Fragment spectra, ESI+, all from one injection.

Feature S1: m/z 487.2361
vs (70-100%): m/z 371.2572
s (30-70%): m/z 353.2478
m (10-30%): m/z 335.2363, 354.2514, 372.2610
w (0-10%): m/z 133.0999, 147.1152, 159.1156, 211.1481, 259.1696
Tentative composition C24H39O8S+. This scan alone may not settle the call. Some main peaks are unassigned, so the spectrum may be mixed. RT = 5.1 min

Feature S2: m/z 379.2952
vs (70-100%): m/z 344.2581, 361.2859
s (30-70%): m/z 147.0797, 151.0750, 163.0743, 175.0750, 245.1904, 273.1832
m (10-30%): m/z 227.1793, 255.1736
Neutral losses: H2O + NH3 to 344.2581. Main product ions: 344.2581 C22H34NO2+, 175.0750 C11H11O2+, 147.0797 C10H11O+. Tentative composition C22H39N2O3+. RT = 5.4 min

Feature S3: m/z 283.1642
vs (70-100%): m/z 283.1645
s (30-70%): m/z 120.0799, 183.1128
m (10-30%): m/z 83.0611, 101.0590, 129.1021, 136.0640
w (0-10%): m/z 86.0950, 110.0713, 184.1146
Tentative composition C14H23N2O4+. This ion alone may not settle the call. RT = 3.3 min

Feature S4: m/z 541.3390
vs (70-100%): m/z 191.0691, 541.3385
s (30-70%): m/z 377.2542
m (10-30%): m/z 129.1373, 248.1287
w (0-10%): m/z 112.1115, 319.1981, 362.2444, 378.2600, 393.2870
Fragment formulas: 377.2542 C20H33N4O3+, 191.0691 C11H11O3+, 129.1373 C7H17N2+. C30H45N4O5+; most likely C30H44N4O5 as [M+H]+. No structure assigned. RT = 3.6 min

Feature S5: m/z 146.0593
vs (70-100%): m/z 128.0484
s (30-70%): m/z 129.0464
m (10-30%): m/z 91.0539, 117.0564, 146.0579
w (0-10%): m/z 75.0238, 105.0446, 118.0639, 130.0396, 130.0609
Neutral losses: H2O to 128.0484. Ion formula C9H8NO+; adduct and structure open. This scan alone may not settle the call. RT = 3.7 min

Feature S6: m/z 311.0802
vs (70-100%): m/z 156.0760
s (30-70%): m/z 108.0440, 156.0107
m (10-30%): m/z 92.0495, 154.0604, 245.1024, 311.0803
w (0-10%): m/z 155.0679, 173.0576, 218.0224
Main product ions: 245.1024 C12H13N4O2+, 156.0760 C6H10N3O2+, 156.0107 C6H6NO2S+, 154.0604 C6H8N3O2+, 108.0440 C6H6NO+, 92.0495 C6H6N+. Likely Sulfadimethoxine, COc1cc(NS(=O)(=O)c2ccc(N)cc2)nc(OC)n1 (C12H14N4O4S, [M+H]+). RT = 4.6 min.
Possible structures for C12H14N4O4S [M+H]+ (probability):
  Sulfadimethoxine, COc1cc(NS(=O)(=O)c2ccc(N)cc2)nc(OC)n1: 0.79
  sulphamoprine, COc1cc(OC)nc(NS(=O)(=O)c2ccc(N)cc2)n1: 0.09
  Sulfadoxine, COc1ncnc(NS(=O)(=O)c2ccc(N)cc2)c1OC: 0.05
  not listed: 0.07

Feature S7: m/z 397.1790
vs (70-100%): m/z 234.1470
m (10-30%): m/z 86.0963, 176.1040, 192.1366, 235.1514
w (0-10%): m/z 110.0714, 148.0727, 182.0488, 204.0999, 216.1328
Tentative composition C19H29N2O5S+. RT = 4.3 min

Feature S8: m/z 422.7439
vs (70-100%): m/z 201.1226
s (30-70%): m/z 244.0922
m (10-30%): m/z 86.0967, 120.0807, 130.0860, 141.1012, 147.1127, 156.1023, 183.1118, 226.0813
Small ions: 130.0860 C6H12NO2+, 120.0807 C8H10N+, 86.0967 C5H12N+. Often a marker: 86.0967 (leucine or isoleucine immonium); isomers are possible. No formula scored well. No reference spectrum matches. RT = 4.0 min

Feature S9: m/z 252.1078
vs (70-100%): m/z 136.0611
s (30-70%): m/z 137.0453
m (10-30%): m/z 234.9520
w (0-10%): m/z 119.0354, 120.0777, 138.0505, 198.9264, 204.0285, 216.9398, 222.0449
Fragment formulas: 137.0453 C5H5N4O+, 136.0611 C5H6N5+. Tentatively Deoxyadenosine, Nc1ncnc2c1ncn2C1CC(O)C(CO)O1 (C10H13N5O3, [M+H]+). RT = 1.2 min.
Possible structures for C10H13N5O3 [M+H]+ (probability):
  Deoxyadenosine, Nc1ncnc2c1ncn2C1CC(O)C(CO)O1: 0.62
  cordycepin, Nc1ncnc2c1ncn2C1OC(CO)CC1O: 0.05
  5'-deoxyadenosine, CC1OC(n2cnc3c(N)ncnc32)C(O)C1O: 0.04
  not listed: 0.29

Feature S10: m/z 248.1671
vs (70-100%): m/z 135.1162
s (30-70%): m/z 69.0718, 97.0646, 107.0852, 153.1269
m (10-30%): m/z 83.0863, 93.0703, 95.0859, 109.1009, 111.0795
Formula candidates: C12H26NO2S+, score 0.82. Under C12H26NO2S+: fragments: 153.1269 C10H17O+, 135.1162 C10H15+, 107.0852 C8H11+. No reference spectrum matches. RT = 5.0 min

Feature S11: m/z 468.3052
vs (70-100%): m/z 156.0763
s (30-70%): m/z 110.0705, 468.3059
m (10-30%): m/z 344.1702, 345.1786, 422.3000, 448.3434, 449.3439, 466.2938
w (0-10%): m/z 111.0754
Neutral losses: CH2O2 to 422.3000. Small ions: 110.0705 C5H8N3+. Often a marker: 110.0705 (histidine immonium); isomers are possible. No formula scored well. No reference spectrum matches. RT = 4.6 min

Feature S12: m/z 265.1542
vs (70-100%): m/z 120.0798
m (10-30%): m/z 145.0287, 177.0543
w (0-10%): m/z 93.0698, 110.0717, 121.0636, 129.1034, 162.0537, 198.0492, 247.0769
Peaks explained: 177.0543 C10H9O3+, 162.0537 C9H8NO2+, 145.0287 C9H5O2+, 121.0636 C8H9O+, 120.0798 C8H10N+, 93.0698 C7H9+. C14H21N2O3+; most likely C14H20N2O3 as [M+H]+. No structure assigned. Likely class: Carboxylic acids and derivatives. RT = 3.4 min

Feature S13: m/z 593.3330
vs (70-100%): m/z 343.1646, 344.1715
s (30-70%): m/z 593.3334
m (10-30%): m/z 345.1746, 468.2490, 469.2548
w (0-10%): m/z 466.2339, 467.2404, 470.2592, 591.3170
Fragments: 469.2548 C28H37O6+, 467.2404 C28H35O6+, 343.1646 C19H23N2O4+. C33H45N4O6+; most likely C33H44N4O6 as [M+H]+. No structure assigned. Likely class: Tetrapyrroles and derivatives. RT = 4.7 min.
Possible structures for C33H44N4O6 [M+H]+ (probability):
  CCC1=C(C)C(=O)NC1CC1=NC(=Cc2[nH]c(CC3NC(=O)C(CC)C3C)c(C)c2CCC(=O)O)C(CCC(=O)O)=C1C (in silico): 0.12
  CCC=C(C)C(Cc1[nH]c(C=C2N=C(CC3NC(=O)C(C)=C3CC)C(C)=C2CCC(=O)O)c(CCC(=O)O)c1C)NC=O: 0.04
  not listed: 0.84

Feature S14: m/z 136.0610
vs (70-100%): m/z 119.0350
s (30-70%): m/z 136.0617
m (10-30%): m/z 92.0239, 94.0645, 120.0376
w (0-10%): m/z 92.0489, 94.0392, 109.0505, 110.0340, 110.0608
Neutral losses: NH3 to 119.0350. Formula candidates: C5H6N5+, score 0.92. If right, neutral C5H5N5, [M+H]+. Under C5H6N5+: peaks explained: 119.0350 C5H3N4+, 109.0505 C4H5N4+, 94.0392 C4H4N3+, 92.0239 C4H2N3+. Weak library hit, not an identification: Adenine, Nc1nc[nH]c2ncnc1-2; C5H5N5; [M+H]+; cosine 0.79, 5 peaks. RT = 0.3 min

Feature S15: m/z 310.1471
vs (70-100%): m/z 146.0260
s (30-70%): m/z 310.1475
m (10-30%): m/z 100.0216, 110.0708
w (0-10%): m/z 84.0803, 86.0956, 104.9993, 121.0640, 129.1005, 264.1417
Tentative composition C16H24NO3S+. This scan alone may not settle the call. RT = 3.5 min.
Possible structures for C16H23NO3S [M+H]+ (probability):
  CCC(C)(C)c1ccc(OCC2NC(C(=O)O)CS2)cc1: 0.21
  Cc1ccc(C(C)(C)C)c(OCC2NC(C(=O)O)CS2)c1: 0.04
  not listed: 0.75

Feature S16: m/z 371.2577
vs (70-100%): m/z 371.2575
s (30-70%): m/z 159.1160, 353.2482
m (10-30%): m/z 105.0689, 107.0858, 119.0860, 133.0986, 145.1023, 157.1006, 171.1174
Assigned ions: 159.1160 C12H15+, 157.1006 C12H13+, 119.0860 C9H11+, 107.0858 C8H11+, 105.0689 C8H9+. Ion formula C24H35O3+; adduct and structure open. RT = 5.1 min

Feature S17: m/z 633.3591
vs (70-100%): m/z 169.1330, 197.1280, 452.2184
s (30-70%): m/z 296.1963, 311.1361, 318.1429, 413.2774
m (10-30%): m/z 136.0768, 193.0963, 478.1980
Peaks explained: 413.2774 C25H37N2O3+, 318.1429 C16H20N3O4+, 296.1963 C15H26N3O3+, 197.1280 C10H17N2O2+, 193.0963 C10H13N2O2+, 169.1330 C9H17N2O+. Tentative composition C31H49N6O8+. RT = 4.1 min.
Possible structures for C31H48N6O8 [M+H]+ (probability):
  CC(C)C(NC(=O)C(NC(=O)C(NC(=O)C1CCCN1C(=O)C(Cc1ccc(O)cc1)NC(=O)CN)C(C)C)C(C)C)C(=O)O (in silico): 0.21
  not listed: 0.79

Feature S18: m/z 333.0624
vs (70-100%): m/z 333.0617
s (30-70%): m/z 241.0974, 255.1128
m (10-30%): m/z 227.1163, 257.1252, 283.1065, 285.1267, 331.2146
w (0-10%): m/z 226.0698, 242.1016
Ion formula C12H14N4NaO4S+; adduct and structure open. This ion alone may not settle the call. Some main peaks are unassigned, so the spectrum may be mixed. RT = 4.6 min

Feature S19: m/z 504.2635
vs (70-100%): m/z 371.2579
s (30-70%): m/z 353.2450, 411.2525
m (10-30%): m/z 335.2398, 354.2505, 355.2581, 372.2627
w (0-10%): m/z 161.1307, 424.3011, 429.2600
Main product ions: 411.2525 C23H39O4S+, 371.2579 C21H39O3S+. C24H42NO8S+; most likely C24H38O8S as [M+NH4]+. No structure assigned. RT = 5.1 min.
Possible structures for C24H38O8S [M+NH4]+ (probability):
  CC(CCC(=O)O)C1CCC2C3C(OS(=O)(=O)O)CC4CC(=O)CCC4(C)C3CC(O)C12C: 0.40
  CC(CCC(=O)O)C1CCC2C3C(O)CC4CC(=O)CCC4(C)C3CC(OS(=O)(=O)O)C12C (in silico): 0.04
  CC(CCC(=O)O)C1CCC2C3C(O)C=C4CC(OS(=O)(=O)O)CCC4(C)C3CC(O)C12C (in silico): 0.04
  not listed: 0.52

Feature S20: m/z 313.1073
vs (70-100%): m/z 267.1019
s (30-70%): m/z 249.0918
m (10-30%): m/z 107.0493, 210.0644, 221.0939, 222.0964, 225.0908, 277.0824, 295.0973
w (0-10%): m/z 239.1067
Neutral losses: H2O to 295.0973, CH2O2 to 267.1019, CH2O2 + H2O to 249.0918. C18H17O5+; most likely C18H16O5 as [M+H]+. No structure assigned. This scan alone may not settle the call. RT = 4.4 min

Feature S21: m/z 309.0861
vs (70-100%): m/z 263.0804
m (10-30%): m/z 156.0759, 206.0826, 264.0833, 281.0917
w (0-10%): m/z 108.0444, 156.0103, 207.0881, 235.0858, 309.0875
Neutral losses: CO to 281.0917, CH2O2 to 263.0804. Fragments: 281.0917 C16H13N2O3+, 263.0804 C16H11N2O2+. Likely Flazin, O=C(O)c1cc2c([nH]c3ccccc32)c(-c2ccc(CO)o2)n1 (C17H12N2O4, [M+H]+). RT = 4.7 min.
Possible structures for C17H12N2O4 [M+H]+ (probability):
  Flazin, O=C(O)c1cc2c([nH]c3ccccc32)c(-c2ccc(CO)o2)n1: 0.80
  not listed: 0.20

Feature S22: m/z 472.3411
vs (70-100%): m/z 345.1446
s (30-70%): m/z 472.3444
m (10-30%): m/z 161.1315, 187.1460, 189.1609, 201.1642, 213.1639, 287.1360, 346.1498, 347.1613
Tentative composition C29H46NO4+. This scan alone may not settle the call. Some main peaks are unassigned, so the spectrum may be mixed. RT = 5.0 min

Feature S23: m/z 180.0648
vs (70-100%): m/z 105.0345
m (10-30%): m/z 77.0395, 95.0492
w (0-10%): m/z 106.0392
Ion formula C9H10NO3+; adduct and structure open. This scan alone may not settle the call. RT = 3.3 min

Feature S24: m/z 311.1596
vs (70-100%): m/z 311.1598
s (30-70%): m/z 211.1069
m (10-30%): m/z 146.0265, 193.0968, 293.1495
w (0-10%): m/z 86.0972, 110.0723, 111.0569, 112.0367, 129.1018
Neutral losses: H2O to 293.1495. Tentative composition C15H23N2O5+. The call may need more than this one scan. RT = 3.6 min

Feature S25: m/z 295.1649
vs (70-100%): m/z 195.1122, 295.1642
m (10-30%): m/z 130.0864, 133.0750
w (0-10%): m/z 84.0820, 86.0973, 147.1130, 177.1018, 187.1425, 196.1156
Fragment formulas: 195.1122 C10H15N2O2+, 133.0750 C8H9N2+, 130.0864 C6H12NO2+. Tentative composition C15H23N2O4+. RT = 3.5 min

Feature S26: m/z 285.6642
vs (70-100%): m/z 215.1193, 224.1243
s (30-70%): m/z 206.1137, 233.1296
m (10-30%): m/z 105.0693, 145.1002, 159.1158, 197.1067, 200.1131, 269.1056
No formula scored well. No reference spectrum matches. RT = 5.4 min

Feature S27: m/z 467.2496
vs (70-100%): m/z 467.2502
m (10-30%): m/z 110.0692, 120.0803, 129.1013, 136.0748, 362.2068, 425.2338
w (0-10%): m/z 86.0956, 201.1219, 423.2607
Neutral losses: CO2 to 423.2607. Small ions: 120.0803 C8H10N+, 86.0956 C5H12N+. Often a marker: 120.0803 (phenylalanine immonium); isomers are possible. No formula scored well. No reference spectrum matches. RT = 3.5 min

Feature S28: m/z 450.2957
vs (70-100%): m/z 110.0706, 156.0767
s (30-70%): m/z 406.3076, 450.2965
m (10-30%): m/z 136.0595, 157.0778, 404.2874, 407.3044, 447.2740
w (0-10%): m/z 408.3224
C24H40N3O5+; most likely C24H39N3O5 as [M+H]+. No structure assigned. This scan alone may not settle the call. RT = 4.9 min

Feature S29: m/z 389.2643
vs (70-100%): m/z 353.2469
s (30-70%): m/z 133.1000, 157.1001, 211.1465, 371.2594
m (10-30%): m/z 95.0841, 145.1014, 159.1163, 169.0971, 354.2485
Tentative composition C22H38NaO4+. This scan alone may not settle the call. RT = 4.9 min

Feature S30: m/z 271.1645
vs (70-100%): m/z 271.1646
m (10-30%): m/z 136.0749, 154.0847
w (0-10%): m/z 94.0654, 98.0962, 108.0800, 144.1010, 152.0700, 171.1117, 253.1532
Neutral losses: H2O to 253.1532. Main product ions: 154.0847 C8H12NO2+, 136.0749 C8H10NO+. C13H23N2O4+; most likely C13H22N2O4 as [M+H]+. No structure assigned. RT = 3.4 min.
Possible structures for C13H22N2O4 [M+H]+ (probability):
  O=C(O)CCCCN=CCC=NCCCCC(=O)O (in silico): 0.10
  not listed: 0.90

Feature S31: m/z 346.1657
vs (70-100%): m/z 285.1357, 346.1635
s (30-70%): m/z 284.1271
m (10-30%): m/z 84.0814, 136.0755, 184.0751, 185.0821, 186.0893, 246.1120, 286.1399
Small ions: 136.0755 C8H10NO+. No formula scored well. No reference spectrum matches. RT = 3.3 min

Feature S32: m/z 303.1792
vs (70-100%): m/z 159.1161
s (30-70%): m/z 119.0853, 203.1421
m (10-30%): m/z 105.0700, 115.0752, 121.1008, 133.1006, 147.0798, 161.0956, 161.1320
Main product ions: 203.1421 C14H19O+, 161.0956 C11H13O+, 159.1161 C12H15+, 121.1008 C9H13+, 119.0853 C9H11+, 115.0752 C6H11O2+. Tentative composition C15H27O6+. RT = 4.1 min

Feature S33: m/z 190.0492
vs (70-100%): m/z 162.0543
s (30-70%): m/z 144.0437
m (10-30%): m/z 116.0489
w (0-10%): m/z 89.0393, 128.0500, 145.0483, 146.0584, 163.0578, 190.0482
Neutral losses: CO to 162.0543, CH2O2 to 144.0437, C2H2O3 to 116.0489. Main product ions: 162.0543 C9H8NO2+, 144.0437 C9H6NO+. Likely Kynurenic acid, O=C(O)c1cc(=O)c2ccccc2[nH]1 (C10H7NO3, [M+H]+). RT = 3.4 min.
Possible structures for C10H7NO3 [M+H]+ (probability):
  Kynurenic acid, O=C(O)c1cc(=O)c2ccccc2[nH]1: 0.79
  8-hydroxy-2-quinolinecarboxylic acid, O=C(O)c1ccc2cccc(O)c2n1: 0.05
  not listed: 0.16

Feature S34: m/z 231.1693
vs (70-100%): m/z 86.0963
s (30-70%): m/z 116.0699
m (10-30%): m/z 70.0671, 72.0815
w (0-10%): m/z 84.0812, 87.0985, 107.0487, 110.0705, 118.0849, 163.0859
C11H23N2O3+; most likely C11H22N2O3 as [M+H]+. No structure assigned. Likely class: Carboxylic acids and derivatives. This scan alone may not settle the call. RT = 3.2 min

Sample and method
Sample origin: Mus musculus
MS platform: maXis
Preparation in this study: C18 reversed-phase UHPLC, Bruker maXis Impact QTOF, positive polarity LC-MS/MS.
Method: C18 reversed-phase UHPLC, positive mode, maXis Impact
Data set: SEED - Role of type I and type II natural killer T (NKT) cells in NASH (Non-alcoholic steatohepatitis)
